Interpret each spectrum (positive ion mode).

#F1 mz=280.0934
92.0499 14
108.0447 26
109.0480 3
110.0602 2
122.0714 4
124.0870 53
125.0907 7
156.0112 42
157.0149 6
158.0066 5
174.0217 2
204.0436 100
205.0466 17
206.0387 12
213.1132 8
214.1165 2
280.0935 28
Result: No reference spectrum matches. Formula: undetermined. Fragments with one fitting formula: 124.0870 C6H10N3+, 108.0447 C6H6NO+, 92.0499 C6H6N+. tR 121 s.

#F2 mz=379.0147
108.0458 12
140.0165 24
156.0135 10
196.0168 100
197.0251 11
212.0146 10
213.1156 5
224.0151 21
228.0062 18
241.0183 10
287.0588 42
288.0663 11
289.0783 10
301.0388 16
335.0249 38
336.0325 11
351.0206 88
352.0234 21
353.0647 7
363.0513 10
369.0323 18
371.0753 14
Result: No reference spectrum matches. Formula: undetermined. Precursor loses CO to 351.0206, CO2 to 335.0249. tR 123 s.

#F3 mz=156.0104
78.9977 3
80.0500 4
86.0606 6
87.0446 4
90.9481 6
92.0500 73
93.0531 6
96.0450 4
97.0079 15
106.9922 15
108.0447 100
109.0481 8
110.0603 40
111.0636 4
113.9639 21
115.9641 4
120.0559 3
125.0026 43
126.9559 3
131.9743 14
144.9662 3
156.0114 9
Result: C6H6NO2S+; most likely C6H5NO2S as [M+H]+. No structure assigned. Estimated probability 0.78. tR 130 s.
Annotated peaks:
- 80.0500 = C5H6N+ (loss of CO2S)
- 92.0500 = C6H6N+ (loss of O2S)
- 108.0447 = C6H6NO+ (loss of OS)
- 113.9639 = C3NO2S+ (loss of C3H6)
- 156.0114 = precursor

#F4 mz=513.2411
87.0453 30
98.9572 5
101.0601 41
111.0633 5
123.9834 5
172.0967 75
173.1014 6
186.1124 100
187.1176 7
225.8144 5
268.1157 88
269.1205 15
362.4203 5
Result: Best ion formula, uncertain: C22H38N2NaO10+. Estimated probability 0.78. tR 148 s.
Annotated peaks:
- 101.0601 = C5H9O2+
- 172.0967 = C8H14NO3+
- 186.1124 = C9H16NO3+
- 268.1157 = C11H19NNaO5+

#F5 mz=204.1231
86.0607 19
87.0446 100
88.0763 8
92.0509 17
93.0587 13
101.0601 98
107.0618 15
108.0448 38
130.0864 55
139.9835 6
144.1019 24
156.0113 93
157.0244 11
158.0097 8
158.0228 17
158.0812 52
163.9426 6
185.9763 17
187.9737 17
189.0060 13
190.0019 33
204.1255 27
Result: Ion formula C9H18NO4+; adduct and structure open. Class: Carboxylic acids and derivatives. This scan alone may not settle the call. Estimated probability 0.97. tR 148 s.
Annotated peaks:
- 86.0607 = C4H8NO+
- 87.0446 = C4H7O2+
- 88.0763 = C4H10NO+
- 101.0601 = C5H9O2+
- 108.0448 = C6H6NO+ (loss of C3H12O3)
- 130.0864 = C6H12NO2+ (loss of C3H6O2)
- 144.1019 = C7H14NO2+ (loss of C2H4O2)
- 158.0812 = C7H12NO3+ (loss of C2H6O)
- 204.1255 = precursor

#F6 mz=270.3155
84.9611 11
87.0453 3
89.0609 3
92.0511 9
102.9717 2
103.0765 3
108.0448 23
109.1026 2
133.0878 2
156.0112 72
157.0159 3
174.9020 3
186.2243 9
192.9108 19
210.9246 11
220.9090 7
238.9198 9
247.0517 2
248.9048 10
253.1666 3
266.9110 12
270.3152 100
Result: Best ion formula, uncertain: C18H40N+. Much of the strong signal is not assigned to this ion. tR 171 s.

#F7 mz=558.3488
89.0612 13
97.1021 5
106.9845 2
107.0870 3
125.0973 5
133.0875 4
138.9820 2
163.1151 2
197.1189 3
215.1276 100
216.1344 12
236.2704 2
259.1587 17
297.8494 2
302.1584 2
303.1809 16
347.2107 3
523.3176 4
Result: Best ion formula, uncertain: C25H52NO12+. This spectrum alone may not be enough to confirm it. Estimated probability 0.55. tR 207 s.
Annotated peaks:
- 97.1021 = C7H13+
- 125.0973 = C8H13O+
- 215.1276 = C11H19O4+
- 303.1809 = C15H27O6+

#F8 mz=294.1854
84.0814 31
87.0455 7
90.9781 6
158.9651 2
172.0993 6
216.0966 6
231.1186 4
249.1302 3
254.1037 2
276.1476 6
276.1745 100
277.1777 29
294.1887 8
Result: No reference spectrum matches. Ranked ion formulas (unconfirmed): C20H24NO+ (score 0.92, explains 34%). If right, neutral C20H23NO, [M+H]+. If C20H24NO+: main product ions: 276.1745 C20H22N+, 84.0814 C5H10N+. tR 209 s.

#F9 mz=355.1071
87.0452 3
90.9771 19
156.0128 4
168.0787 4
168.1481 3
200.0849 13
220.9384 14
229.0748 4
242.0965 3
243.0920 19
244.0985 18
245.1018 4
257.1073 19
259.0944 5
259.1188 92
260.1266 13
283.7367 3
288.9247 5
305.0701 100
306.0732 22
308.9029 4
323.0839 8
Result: C14H19N4O5S+; most likely C14H18N4O5S as [M+H]+. No structure assigned. Estimated probability 0.95. tR 216 s.
Annotated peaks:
- 200.0849 = C8H14N3OS+
- 243.0920 = C9H15N4O2S+
- 244.0985 = C9H16N4O2S+•
- 257.1073 = C10H17N4O2S+ (loss of C4H2O3)
- 259.1188 = C13H15N4O2+ (loss of CH4O3S)
- 260.1266 = C13H16N4O2+•

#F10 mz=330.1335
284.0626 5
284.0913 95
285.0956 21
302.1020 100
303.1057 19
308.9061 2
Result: Ion formula C18H20NO5+; adduct and structure open. tR 223 s.

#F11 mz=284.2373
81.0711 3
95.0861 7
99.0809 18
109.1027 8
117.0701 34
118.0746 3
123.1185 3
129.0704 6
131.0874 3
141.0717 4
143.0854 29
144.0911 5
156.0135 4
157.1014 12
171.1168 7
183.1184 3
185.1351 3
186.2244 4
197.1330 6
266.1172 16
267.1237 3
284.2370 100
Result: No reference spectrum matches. Formula: undetermined. Fragments with one fitting formula: 171.1168 C13H15+, 157.1014 C12H13+, 143.0854 C11H11+, 129.0704 C10H9+, 117.0701 C9H9+, 95.0861 C7H11+. tR 269 s.

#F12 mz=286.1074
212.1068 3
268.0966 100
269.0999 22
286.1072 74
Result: [M+H]+ of C16H15NO4, probably Coumarin 343, O=C(O)c1cc2cc3c4c(c2oc1=O)CCCN4CCC3. Estimated probability 0.82. tR 285 s.
Possible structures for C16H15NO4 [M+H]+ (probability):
- Coumarin 343, O=C(O)c1cc2cc3c4c(c2oc1=O)CCCN4CCC3 (82%)
- other (18%)
Annotated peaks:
- 268.0966 = C16H14NO3+ (loss of H2O)
- 286.1072 = precursor

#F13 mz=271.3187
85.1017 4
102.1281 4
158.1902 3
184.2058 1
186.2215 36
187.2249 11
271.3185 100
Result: Ion formula C18H40N+; adduct and structure open. What was isolated is the M+1 isotope of that ion. Estimated probability 0.97. tR 299 s.

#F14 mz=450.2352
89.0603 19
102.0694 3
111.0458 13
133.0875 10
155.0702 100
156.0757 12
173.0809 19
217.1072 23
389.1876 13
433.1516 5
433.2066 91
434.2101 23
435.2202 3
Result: [M+NH4]+ of C20H32O10, probably 1,4,7,14,17,20-hexaoxacyclohexacosane-8,13,21,26-tetrone, O=C1CCCCC(=O)OCCOCCOC(=O)CCCCC(=O)OCCOCCO1. tR 310 s.

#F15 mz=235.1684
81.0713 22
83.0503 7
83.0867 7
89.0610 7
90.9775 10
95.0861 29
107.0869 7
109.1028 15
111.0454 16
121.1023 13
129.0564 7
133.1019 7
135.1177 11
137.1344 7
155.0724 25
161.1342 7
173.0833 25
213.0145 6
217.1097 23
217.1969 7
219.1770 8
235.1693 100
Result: Ion formula C15H23O2+; adduct and structure open. This scan alone may not settle the call. tR 311 s.

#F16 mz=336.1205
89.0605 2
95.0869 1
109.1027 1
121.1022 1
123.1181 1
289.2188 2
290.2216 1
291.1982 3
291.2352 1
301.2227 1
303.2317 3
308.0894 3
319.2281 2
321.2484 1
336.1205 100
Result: Ion formula C18H19NNaO4+; adduct and structure open. Another ion of the same compound would help confirm this. tR 316 s.

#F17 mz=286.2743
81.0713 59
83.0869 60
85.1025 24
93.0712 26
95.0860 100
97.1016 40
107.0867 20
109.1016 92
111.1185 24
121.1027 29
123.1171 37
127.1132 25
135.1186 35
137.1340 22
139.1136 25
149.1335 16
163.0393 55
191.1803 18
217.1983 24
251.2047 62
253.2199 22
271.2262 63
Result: C17H36NO2+; most likely C17H32O2 as [M+NH4]+. No structure assigned. tR 320 s.

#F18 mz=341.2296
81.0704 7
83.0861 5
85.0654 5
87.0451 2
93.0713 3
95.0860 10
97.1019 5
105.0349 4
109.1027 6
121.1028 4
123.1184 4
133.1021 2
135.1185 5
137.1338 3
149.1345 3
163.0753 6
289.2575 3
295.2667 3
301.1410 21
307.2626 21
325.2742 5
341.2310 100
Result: Ion formula C17H34NaO5+; adduct and structure open. Another ion of the same compound would help confirm this. tR 332 s.

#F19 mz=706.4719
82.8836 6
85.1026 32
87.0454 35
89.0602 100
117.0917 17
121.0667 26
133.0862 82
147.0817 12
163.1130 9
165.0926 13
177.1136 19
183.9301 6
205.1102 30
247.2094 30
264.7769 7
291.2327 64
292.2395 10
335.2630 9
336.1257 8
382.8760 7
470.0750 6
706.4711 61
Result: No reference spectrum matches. Formula: undetermined. Fragments with one fitting formula: 133.0862 C6H13O3+, 117.0917 C6H13O2+, 89.0602 C4H9O2+. Possible markers: 133.0862 (polyethylene glycol unit), 89.0602 (polyethylene glycol unit). tR 334 s.

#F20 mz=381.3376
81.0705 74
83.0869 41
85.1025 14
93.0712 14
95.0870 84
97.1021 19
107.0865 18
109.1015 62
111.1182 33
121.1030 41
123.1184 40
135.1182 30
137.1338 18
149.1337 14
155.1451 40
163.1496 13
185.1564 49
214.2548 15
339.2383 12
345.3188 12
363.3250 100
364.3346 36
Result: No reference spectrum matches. Formula: undetermined. Precursor loses 2 H2O to 345.3188. Fragments with one fitting formula: 109.1015 C8H13+, 81.0705 C6H9+. tR 352 s.

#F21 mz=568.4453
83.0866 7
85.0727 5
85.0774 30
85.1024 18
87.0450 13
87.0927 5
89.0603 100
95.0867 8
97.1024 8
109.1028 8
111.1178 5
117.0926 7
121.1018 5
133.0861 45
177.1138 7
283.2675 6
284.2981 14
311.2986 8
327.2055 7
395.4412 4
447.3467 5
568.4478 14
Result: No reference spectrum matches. Formula: undetermined. Fragments with one fitting formula: 133.0861 C6H13O3+, 121.1018 C9H13+, 89.0603 C4H9O2+. Possible markers: 133.0861 (polyethylene glycol unit), 89.0603 (polyethylene glycol unit). tR 352 s.

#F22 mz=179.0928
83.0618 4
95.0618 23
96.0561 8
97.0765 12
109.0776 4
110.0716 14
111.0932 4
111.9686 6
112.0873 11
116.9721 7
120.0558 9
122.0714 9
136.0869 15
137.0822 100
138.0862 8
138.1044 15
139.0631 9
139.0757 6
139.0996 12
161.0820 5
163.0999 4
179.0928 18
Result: C8H11N4O+; most likely C8H10N4O as [M+H]+. No structure assigned. Estimated probability 0.83. tR 356 s.
Annotated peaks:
- 96.0561 = C4H6N3+ (loss of C4H5NO)
- 97.0765 = C5H9N2+ (loss of C3H2N2O)
- 110.0716 = C5H8N3+ (loss of C3H3NO)
- 112.0873 = C5H10N3+ (loss of C3HNO)
- 120.0558 = C6H6N3+ (loss of C2H5NO)
- 122.0714 = C6H8N3+ (loss of C2H3NO)
- 136.0869 = C7H10N3+ (loss of HNCO)
- 137.0822 = C6H9N4+ (loss of C2H2O)
- 161.0820 = C8H9N4+ (loss of H2O)
- 179.0928 = precursor

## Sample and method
Acquired on: Q-Exactive
Study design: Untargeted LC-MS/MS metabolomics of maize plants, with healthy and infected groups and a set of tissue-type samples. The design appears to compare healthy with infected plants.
This injection: run type: pooled QC; method: Q-Exactive LC-MS/MS
Title: 3D-Maize I
MassIVE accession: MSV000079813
